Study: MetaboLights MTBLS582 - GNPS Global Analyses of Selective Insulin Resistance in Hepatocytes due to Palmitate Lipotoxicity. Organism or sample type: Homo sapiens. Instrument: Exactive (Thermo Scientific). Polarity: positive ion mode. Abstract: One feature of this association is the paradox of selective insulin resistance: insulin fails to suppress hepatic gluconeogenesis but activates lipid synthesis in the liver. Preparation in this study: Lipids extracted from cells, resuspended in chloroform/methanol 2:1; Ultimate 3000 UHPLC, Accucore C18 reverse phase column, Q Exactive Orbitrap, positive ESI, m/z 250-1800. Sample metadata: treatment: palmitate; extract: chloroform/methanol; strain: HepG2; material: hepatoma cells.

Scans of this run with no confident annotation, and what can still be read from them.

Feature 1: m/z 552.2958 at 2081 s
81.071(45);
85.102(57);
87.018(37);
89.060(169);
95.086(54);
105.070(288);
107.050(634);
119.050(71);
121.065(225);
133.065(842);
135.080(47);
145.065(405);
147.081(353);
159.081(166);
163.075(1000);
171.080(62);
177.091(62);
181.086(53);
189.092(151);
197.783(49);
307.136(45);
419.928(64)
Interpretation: Fragments with one fitting formula: 145.065 C10H9O+, 121.065 C8H9O+, 107.050 C7H7O+, 105.070 C8H9+, 95.086 C7H11+, 89.060 C4H9O2+, 85.102 C6H13+.

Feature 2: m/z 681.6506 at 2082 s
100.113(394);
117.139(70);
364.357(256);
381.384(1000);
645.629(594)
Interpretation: The ion is C42H85N2O4+.

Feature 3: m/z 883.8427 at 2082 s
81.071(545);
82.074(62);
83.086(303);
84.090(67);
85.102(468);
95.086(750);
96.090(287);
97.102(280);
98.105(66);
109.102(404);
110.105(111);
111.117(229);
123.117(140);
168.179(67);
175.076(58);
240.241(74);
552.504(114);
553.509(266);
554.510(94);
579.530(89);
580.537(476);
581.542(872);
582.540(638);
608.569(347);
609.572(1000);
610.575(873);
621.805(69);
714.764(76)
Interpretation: Fragments with one fitting formula: 123.117 C9H15+, 111.117 C8H15+, 109.102 C8H13+, 97.102 C7H13+, 95.086 C7H11+, 85.102 C6H13+, 83.086 C6H11+, 81.071 C6H9+.

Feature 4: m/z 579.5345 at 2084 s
81.071(531) = C6H9+;
83.086(404) = C6H11+;
85.102(703) = C6H13+;
95.086(852) = C7H11+;
97.102(332) = C7H13+;
109.101(559) = C8H13+;
111.117(95) = C8H15+;
117.919(43);
123.117(264) = C9H15+;
137.133(62) = C10H17+;
200.953(88);
224.829(53);
238.999(740);
239.237(50);
240.003(58);
250.007(47);
282.279(98);
296.296(218);
306.987(319);
310.310(200);
385.179(60);
493.167(44);
579.536(1000) = C37H71O4+ (precursor)
Interpretation: Ion C37H71O4+, likely [M+H-H2O]+ of C37H72O5; structure open. Class: Glycerolipids. Estimated probability 0.82.

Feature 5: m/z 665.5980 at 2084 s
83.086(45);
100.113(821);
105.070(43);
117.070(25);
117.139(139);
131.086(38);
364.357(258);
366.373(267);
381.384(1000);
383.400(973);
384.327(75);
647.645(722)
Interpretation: Fragments with one fitting formula: 117.139 C6H17N2+, 100.113 C6H14N+.

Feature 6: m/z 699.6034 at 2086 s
92.105(43);
105.070(942) = C8H9+;
109.102(33);
117.070(175) = C9H9+;
120.081(47) = C8H10N+;
122.097(217) = C8H12N+;
131.086(254) = C10H11+;
143.086(51) = C11H11+;
145.102(59) = C11H13+;
159.116(37);
183.117(34);
201.164(28);
215.181(37);
220.148(29);
343.251(34);
355.300(151) = C25H39O+;
365.280(39);
367.301(42) = C26H39O+;
382.311(183);
384.326(1000);
386.342(36);
399.337(123);
400.317(306);
401.352(387);
417.348(458);
655.033(33);
663.585(48) = C44H75N2O2+ loss of 2 H2O;
681.592(141)
Interpretation: Tentative composition C44H79N2O4+. Estimated probability 0.64.
Possible structures for C44H78N2O4 [M+H]+ (probability): 0.15 CCCCCCC(O)CC=CCCCCCCCC(=O)NCc1cccc(CNC(=O)CCCCCCCCCCC(O)CCCCCC)c1 (in silico); 0.85 other

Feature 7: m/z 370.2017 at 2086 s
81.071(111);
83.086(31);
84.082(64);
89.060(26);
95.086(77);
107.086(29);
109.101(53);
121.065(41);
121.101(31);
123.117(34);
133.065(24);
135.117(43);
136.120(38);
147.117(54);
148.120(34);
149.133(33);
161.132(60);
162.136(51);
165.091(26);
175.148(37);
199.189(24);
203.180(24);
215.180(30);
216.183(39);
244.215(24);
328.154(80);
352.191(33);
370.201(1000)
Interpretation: Fragments with one fitting formula: 149.133 C11H17+, 147.117 C11H15+, 135.117 C10H15+, 123.117 C9H15+, 121.101 C9H13+, 121.065 C8H9O+, 109.101 C8H13+, 107.086 C8H11+, 95.086 C7H11+, 89.060 C4H9O2+, 84.082 C5H10N+, 83.086 C6H11+, 81.071 C6H9+.

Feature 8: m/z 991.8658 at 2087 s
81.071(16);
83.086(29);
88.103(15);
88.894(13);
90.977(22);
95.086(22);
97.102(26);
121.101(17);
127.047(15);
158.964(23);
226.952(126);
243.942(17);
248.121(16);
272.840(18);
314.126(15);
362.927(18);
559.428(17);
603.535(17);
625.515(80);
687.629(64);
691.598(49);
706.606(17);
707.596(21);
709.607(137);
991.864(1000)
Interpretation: Fragments with one fitting formula: 121.101 C9H13+, 97.102 C7H13+, 95.086 C7H11+, 83.086 C6H11+, 81.071 C6H9+.
